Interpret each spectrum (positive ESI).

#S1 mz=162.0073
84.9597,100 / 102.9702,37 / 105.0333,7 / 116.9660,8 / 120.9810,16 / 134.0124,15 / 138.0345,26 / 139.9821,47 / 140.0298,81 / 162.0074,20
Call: Likely inorganic or metal-containing ion. Elutes at 5.0 min.

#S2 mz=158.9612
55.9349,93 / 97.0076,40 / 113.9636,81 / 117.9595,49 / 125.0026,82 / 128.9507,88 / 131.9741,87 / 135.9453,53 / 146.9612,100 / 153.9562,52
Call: Likely inorganic or metal-containing ion. Elutes at 5.2 min.

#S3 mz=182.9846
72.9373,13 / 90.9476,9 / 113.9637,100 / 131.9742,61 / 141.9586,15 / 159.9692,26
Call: Likely inorganic or metal-containing ion. Elutes at 5.1 min.

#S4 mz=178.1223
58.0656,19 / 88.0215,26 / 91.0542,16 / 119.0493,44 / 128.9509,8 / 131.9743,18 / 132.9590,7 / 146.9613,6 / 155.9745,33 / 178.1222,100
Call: Composition C11H16NO+; not identified further. Elutes at 5.5 min.

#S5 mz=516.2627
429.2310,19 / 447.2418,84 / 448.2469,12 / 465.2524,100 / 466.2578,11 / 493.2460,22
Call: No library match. Tentative formulas, best first: C25H42NO8S+, score 0.47. Elutes at 5.2 min.

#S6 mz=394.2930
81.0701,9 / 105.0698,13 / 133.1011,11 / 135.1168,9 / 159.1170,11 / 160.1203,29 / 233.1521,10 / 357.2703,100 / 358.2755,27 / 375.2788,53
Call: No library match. No confident formula. Low-mass fragments fit 159.1170 C12H15+, 135.1168 C10H15+, 133.1011 C10H13+, 105.0698 C8H9+, 81.0701 C6H9+. Elutes at 5.3 min.

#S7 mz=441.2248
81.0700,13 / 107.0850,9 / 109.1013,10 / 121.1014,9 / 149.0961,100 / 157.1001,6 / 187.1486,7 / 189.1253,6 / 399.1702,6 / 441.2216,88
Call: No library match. No confident formula. Low-mass fragments fit 149.0961 C10H13O+, 121.1014 C9H13+, 109.1013 C8H13+, 107.0850 C8H11+, 81.0700 C6H9+. Elutes at 5.5 min.

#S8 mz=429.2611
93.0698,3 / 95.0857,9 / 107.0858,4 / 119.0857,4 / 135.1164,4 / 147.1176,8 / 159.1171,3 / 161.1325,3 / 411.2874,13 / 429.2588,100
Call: Ion C24H38NaO5+, likely [M+Na]+ of C24H38O5; structure open. A better scan would help confirm this. Elutes at 5.0 min.
Assigned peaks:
429.2588 C24H38NaO5+ (precursor)
161.1325 C12H17+
159.1171 C12H15+
147.1176 C11H15+
135.1164 C10H15+
119.0857 C9H11+
107.0858 C8H11+
95.0857 C7H11+
93.0698 C7H9+
Chance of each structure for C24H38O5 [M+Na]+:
3-alpha-7-beta-12-keto, CC(CCC(=O)O)C1CCC2C3C(O)CC4CC(O)CCC4(C)C3CC(=O)C12C 0.12
not listed 0.88

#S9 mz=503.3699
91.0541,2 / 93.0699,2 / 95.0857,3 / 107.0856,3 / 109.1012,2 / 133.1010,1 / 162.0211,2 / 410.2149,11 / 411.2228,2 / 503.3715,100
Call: Ion C29H52NaO5+, likely [M+Na]+ of C29H52O5; structure open. Another ion of the same compound would help confirm this. Elutes at 5.4 min.
Assigned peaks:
503.3715 C29H52NaO5+ (precursor)
133.1010 C10H13+
109.1012 C8H13+
107.0856 C8H11+
95.0857 C7H11+
93.0699 C7H9+
91.0541 C7H7+

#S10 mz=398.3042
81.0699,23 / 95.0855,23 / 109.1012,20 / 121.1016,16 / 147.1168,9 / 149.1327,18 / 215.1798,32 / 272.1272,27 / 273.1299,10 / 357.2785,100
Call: Best ion formula, uncertain: C26H40NO2+. Elutes at 5.3 min.
Assigned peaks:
357.2785 C24H37O2+ loss of C2H3N
215.1798 C16H23+ loss of C10H17NO2
149.1327 C11H17+
147.1168 C11H15+
121.1016 C9H13+
109.1012 C8H13+
95.0855 C7H11+
81.0699 C6H9+
Chance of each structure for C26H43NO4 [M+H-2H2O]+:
CC(=O)NC1CC2CC(O)CCC2(C)C2CCC3(C)C(C(C)CCC(=O)O)CCC3C12 0.10
CC(=O)NC1CCC2(C)C(C1)CC(O)C1C2CCC2(C)C(C(C)CCC(=O)O)CCC12 (in silico) 0.07
not listed 0.83

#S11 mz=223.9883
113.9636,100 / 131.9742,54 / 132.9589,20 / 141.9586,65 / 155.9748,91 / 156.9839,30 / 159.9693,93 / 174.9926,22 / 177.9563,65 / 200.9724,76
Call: Likely inorganic or metal-containing ion. Elutes at 5.5 min.

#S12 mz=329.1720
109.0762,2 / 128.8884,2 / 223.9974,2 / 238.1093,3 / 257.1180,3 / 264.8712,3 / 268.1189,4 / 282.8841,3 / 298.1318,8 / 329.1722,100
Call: Best ion formula, uncertain: C18H26NaO4+. A better scan would help confirm this. Elutes at 5.1 min.

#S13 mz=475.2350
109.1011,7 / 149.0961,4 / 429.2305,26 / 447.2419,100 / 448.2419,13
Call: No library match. Tentative formulas, best first: C23H39O8S+, score 0.14; C25H36N2O5P+, score 0.11. Neutral losses: CO to 447.2419, CH2O2 to 429.2305. Low-mass fragments fit 109.1011 C8H13+. Elutes at 5.3 min.

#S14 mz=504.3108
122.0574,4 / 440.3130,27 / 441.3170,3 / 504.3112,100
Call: Ion C27H47NNaO4S+, likely [M+Na]+ of C27H47NO4S; structure open. Likely class: Steroids and steroid derivatives. Another ion of the same compound would help confirm this. Elutes at 5.0 min.
Assigned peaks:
504.3112 C27H47NNaO4S+ (precursor)
440.3130 C26H43NNaO3+ loss of CH4OS
122.0574 C5H9NNaO+

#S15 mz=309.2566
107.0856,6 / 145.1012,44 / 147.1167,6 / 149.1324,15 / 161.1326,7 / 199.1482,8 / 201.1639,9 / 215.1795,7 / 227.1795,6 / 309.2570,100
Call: Best ion formula, uncertain: C23H33+. Another ion of the same compound would help confirm this. Elutes at 5.4 min.
Assigned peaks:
309.2570 C23H33+ (precursor)
227.1795 C17H23+ loss of C6H10
215.1795 C16H23+ loss of C7H10
201.1639 C15H21+ loss of C8H12
199.1482 C15H19+ loss of C8H14
161.1326 C12H17+ loss of C11H16
149.1324 C11H17+ loss of C12H16
147.1167 C11H15+ loss of C12H18
145.1012 C11H13+ loss of C12H20
107.0856 C8H11+

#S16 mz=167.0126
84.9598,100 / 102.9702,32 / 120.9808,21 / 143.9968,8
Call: Likely inorganic or metal-containing ion. Elutes at 5.3 min.

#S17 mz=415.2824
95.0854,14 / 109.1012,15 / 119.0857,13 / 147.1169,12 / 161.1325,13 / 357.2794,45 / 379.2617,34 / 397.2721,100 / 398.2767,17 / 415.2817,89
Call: Ion C24H40NaO4+, likely [M+Na]+ of C24H40O4; structure open. Likely class: Steroids and steroid derivatives. Elutes at 5.3 min.
Assigned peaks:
415.2817 C24H40NaO4+ (precursor)
397.2721 C24H38NaO3+ loss of H2O
357.2794 C24H37O2+ loss of H3NaO2
161.1325 C12H17+
147.1169 C11H15+
119.0857 C9H11+
109.1012 C8H13+
95.0854 C7H11+
Chance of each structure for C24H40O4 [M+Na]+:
Isodeoxycholic acid, CC(CCC(=O)O)C1CCC2C3C(O)CC4CCCCC4(C)C3CC(O)C12C 0.11
Deoxycholic acid, CC(CCC(=O)O)C1CCC2C3CCC4CC(O)CCC4(C)C3CC(O)C12C 0.07
3alpha,7alpha,12alpha-Trihydroxy-5beta-cholan-24-al, CC(CCC=O)C1CCC2C3C(O)CC4CC(O)CCC4(C)C3CC(O)C12C 0.06
CC(CCC(=O)O)C1CCC2C3CCC4CC(O)CCC4(C)C3C(O)CC12C 0.05
Avideoxycholic acid, CC(CCC(=O)O)C1C(O)CC2C3CCC4CC(O)CCC4(C)C3CCC21C 0.05
not listed 0.66

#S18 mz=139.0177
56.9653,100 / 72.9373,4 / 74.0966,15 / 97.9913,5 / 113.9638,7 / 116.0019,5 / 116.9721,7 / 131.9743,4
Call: Likely inorganic or metal-containing ion. Elutes at 5.4 min.

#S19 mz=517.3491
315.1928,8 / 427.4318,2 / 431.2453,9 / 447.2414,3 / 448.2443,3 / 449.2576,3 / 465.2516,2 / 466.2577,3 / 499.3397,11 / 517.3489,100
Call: Best ion formula, uncertain: C29H50NaO6+. Elutes at 5.4 min.

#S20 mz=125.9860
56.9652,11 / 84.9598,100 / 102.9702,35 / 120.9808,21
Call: Likely calcium adduct ion: CaC3H4NO2+. Elutes at 5.3 min.

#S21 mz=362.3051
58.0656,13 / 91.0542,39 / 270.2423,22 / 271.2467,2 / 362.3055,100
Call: Likely C[N+](C)(CCCCCCCCCCCCCC(=O)O)Cc1ccccc1 or a close isomer (C23H40NO2, [M]+). Likely class: Benzene and substituted derivatives. Elutes at 5.0 min.
Assigned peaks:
362.3055 C23H40NO2+ (precursor)
270.2423 C16H32NO2+ loss of C7H8
91.0542 C7H7+
58.0656 C3H8N+
Chance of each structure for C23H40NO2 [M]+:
C[N+](C)(CCCCCCCCCCCCCC(=O)O)Cc1ccccc1 0.77
not listed 0.23

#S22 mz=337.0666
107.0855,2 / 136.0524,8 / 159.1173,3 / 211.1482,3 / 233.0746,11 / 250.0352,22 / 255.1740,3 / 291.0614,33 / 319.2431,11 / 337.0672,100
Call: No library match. Tentative formulas, best first: C15H17N2O3S2+, score 0.59. If right, neutral C15H16N2O3S2, [M+H]+. Under C15H17N2O3S2+: assigned ions: 291.0614 C14H15N2OS2+, 250.0352 C12H12NOS2+, 233.0746 C12H13N2OS+, 159.1173 C12H15+, 107.0855 C8H11+. Neutral losses: CH2O2 to 291.0614. Elutes at 5.2 min.

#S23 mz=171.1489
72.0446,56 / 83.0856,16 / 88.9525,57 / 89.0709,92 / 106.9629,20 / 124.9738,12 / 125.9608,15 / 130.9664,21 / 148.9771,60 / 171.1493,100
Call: Ion C9H19N2O+, likely [M+H]+ of C9H18N2O; structure open. Elutes at 5.0 min.

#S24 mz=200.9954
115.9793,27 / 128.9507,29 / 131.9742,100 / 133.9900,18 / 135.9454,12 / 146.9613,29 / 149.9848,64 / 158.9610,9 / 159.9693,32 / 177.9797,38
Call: Likely inorganic or metal-containing ion. Elutes at 5.0 min.

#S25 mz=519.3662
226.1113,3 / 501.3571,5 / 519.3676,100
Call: Ion C29H52NaO6+, likely [M+Na]+ of C29H52O6; structure open. A better scan would help confirm this. Elutes at 5.1 min.
Assigned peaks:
519.3676 C29H52NaO6+ (precursor)
501.3571 C29H50NaO5+ loss of H2O
Chance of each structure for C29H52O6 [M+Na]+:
CCC(CCC(C)C1C(O)C(O)C2C1(C)CCC1C3(C)CCC(O)CC3C(O)CC12O)C(C)CO 0.23
CC(C)C(CCO)CCC(C)C1C(O)C(O)C2C3CC(O)C4(O)CC(O)CCC4(C)C3CCC12C (in silico) 0.03
Certonardosterol O1, CC(C)C(CCO)CCC(C)C1C(O)C(O)C2C1(C)CCC1C3(C)CCC(O)CC3C(O)CC12O 0.03
not listed 0.71

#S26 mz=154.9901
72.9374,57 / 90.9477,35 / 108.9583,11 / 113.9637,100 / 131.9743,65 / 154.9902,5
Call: Likely inorganic or metal-containing ion. Elutes at 5.1 min.

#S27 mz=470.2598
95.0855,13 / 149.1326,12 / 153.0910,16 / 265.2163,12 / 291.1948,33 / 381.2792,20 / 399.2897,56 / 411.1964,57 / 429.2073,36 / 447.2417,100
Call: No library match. No confident formula. Low-mass fragments fit 149.1326 C11H17+, 95.0855 C7H11+. Elutes at 5.3 min.

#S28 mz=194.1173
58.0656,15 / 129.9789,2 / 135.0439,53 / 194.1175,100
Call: [M]+ of C11H16NO2; best candidate, uncertain: (4-carboxyphenyl)methyl-trimethylazanium, C[N+](C)(C)Cc1ccc(C(=O)O)cc1. Elutes at 5.0 min.
Assigned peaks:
194.1175 C11H16NO2+ (precursor)
135.0439 C8H7O2+ loss of C3H9N
58.0656 C3H8N+ loss of C8H8O2
Chance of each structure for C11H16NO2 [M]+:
(4-carboxyphenyl)methyl-trimethylazanium, C[N+](C)(C)Cc1ccc(C(=O)O)cc1 0.58
(3-carboxyphenyl)methyl-trimethylazanium, C[N+](C)(C)Cc1cccc(C(=O)O)c1 0.06
not listed 0.36

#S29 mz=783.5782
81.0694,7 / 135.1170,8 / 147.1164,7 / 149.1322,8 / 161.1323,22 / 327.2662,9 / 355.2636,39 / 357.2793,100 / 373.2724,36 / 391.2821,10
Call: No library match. No confident formula. Low-mass fragments fit 161.1323 C12H17+, 149.1322 C11H17+, 147.1164 C11H15+, 135.1170 C10H15+, 81.0694 C6H9+. Elutes at 5.2 min.

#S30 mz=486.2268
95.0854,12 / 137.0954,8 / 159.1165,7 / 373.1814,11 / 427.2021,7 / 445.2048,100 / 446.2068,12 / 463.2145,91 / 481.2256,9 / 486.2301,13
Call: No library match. No confident formula. Low-mass fragments fit 159.1165 C12H15+, 95.0854 C7H11+. Elutes at 5.2 min.

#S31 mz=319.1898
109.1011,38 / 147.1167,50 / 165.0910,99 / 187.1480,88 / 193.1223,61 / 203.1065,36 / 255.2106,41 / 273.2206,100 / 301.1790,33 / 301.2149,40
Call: Composition C19H27O4+; not identified further. A better scan would help confirm this. Elutes at 4.9 min.
Assigned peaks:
301.1790 C19H25O3+ loss of H2O
203.1065 C13H15O2+ loss of C6H12O2
193.1223 C12H17O2+ loss of C7H10O2
187.1480 C14H19+ loss of C5H8O4
165.0910 C10H13O2+ loss of C9H14O2
147.1167 C11H15+ loss of C8H12O4
109.1011 C8H13+

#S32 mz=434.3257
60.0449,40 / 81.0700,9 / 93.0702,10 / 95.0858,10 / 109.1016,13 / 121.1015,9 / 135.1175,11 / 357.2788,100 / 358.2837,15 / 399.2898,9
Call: Best ion formula, uncertain: C26H44NO4+. Elutes at 5.3 min.
Assigned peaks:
399.2898 C26H39O3+ loss of H2O + NH3
357.2788 C24H37O2+ loss of C2H7NO2
135.1175 C10H15+
121.1015 C9H13+
109.1016 C8H13+
95.0858 C7H11+
93.0702 C7H9+
81.0700 C6H9+
60.0449 C2H6NO+
Chance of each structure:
CC(=O)OC1CCC2(C)C(=CCC3C2CCC2(C)C(C(C)CCC(=O)O)CCC32)C1 as [M+NH4]+ 0.10
CC(=O)NC1CC2CC(O)CCC2(C)C2CCC3(C)C(C(C)CCC(=O)O)CCC3C12 as [M+H]+ 0.04
not listed 0.86

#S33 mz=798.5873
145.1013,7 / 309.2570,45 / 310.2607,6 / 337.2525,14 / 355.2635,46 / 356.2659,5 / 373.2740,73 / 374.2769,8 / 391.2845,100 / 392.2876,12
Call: [2M+NH4]+ of C24H38O4; best candidate, uncertain: 12-Ketolithocholic acid, CC(CCC(=O)O)C1CCC2C3CCC4CC(O)CCC4(C)C3CC(=O)C12C. Likely class: Steroids and steroid derivatives. Another ion of the same compound would help confirm this. Elutes at 5.4 min.
Assigned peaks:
391.2845 C24H39O4+
373.2740 C24H37O3+
355.2635 C24H35O2+
337.2525 C24H33O+
309.2570 C23H33+
145.1013 C11H13+

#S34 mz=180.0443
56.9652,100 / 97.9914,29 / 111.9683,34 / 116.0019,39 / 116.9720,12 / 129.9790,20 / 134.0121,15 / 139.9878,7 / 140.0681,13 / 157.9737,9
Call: Likely calcium adduct ion: CaC6H10N3O+. Elutes at 5.3 min.

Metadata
Sample origin: Rattus norvegicus
Instrument: maXis
Material: feces
Method: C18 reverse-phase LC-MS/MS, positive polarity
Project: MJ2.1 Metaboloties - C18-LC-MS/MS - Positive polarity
Keywords: MJ2.1 metabolites
Repository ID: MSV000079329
